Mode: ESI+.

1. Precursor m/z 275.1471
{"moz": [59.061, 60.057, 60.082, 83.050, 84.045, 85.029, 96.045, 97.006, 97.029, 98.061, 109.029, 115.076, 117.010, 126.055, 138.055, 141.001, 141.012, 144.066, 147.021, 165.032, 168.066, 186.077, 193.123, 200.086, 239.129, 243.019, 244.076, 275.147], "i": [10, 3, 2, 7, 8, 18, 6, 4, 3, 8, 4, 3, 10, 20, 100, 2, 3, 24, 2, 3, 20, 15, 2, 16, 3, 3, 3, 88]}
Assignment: Tentative composition C11H24NaO6+. Another ion of the same compound would help confirm this. Much of the strong signal is not assigned to this ion. tR 1.7 min.

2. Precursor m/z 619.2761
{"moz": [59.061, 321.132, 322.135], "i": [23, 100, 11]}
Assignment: Tentative composition C30H44NaO12+. Another ion of the same compound would help confirm this. tR 1.9 min.

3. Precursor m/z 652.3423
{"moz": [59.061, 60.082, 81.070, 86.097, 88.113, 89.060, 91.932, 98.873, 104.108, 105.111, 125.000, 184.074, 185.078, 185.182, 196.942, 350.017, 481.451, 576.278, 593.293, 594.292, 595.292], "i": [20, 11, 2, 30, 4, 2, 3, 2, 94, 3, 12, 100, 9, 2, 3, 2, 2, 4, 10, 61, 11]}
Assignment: Fragments with one fitting formula: 104.108 C5H14NO+, 86.097 C5H12N+, 60.082 C3H10N+, 59.061 C2H7N2+. Possible markers: 104.108 (choline). tR 3.7 min.

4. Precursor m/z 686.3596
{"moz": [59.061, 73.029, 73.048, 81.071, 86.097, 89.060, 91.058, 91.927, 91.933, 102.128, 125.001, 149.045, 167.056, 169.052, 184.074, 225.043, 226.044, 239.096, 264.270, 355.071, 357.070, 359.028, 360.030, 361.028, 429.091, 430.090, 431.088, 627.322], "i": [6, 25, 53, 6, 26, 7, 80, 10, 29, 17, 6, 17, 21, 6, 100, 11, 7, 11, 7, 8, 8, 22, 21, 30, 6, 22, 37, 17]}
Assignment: Fragments with one fitting formula: 102.128 C6H16N+, 89.060 C4H9O2+, 86.097 C5H12N+, 81.071 C6H9+, 73.029 C3H5O2+, 59.061 C2H7N2+. tR 12.4 min.

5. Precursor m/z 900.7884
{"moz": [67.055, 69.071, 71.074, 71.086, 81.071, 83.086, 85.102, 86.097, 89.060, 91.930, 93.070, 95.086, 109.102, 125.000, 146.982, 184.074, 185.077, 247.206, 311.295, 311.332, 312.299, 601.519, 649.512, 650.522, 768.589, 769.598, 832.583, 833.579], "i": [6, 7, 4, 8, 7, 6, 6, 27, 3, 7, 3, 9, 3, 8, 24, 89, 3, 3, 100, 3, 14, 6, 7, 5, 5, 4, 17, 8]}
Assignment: Fragments with one fitting formula: 95.086 C7H11+, 86.097 C5H12N+, 85.102 C6H13+, 83.086 C6H11+, 81.071 C6H9+, 71.086 C5H11+, 69.071 C5H9+, 67.055 C5H7+. tR 12.8 min.

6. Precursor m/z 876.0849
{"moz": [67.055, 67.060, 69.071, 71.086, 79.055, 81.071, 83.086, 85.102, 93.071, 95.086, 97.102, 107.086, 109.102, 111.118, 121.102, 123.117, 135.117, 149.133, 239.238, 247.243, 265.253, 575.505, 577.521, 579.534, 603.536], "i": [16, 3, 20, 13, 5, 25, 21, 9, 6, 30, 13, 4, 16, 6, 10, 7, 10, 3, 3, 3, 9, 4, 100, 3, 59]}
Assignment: Fragments with one fitting formula: 111.118 C8H15+, 109.102 C8H13+, 97.102 C7H13+, 95.086 C7H11+, 93.071 C7H9+, 85.102 C6H13+, 83.086 C6H11+, 81.071 C6H9+, 79.055 C6H7+, 71.086 C5H11+, 69.071 C5H9+, 67.055 C5H7+. tR 16.8 min.

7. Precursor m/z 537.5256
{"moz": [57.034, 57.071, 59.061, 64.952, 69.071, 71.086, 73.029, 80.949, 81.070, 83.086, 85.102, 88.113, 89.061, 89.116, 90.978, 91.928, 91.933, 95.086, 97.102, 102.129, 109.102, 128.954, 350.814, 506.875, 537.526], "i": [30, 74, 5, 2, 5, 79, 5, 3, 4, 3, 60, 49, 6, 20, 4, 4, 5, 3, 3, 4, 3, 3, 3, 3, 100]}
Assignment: Fragments with one fitting formula: 89.061 C4H9O2+, 88.113 C5H14N+, 85.102 C6H13+, 81.070 C6H9+, 73.029 C3H5O2+, 71.086 C5H11+, 69.071 C5H9+, 59.061 C2H7N2+, 57.071 C4H9+, 57.034 C3H5O+. tR 17.2 min.

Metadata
Organism: Homo sapiens
Mass spectrometer: Q-Exactive
Study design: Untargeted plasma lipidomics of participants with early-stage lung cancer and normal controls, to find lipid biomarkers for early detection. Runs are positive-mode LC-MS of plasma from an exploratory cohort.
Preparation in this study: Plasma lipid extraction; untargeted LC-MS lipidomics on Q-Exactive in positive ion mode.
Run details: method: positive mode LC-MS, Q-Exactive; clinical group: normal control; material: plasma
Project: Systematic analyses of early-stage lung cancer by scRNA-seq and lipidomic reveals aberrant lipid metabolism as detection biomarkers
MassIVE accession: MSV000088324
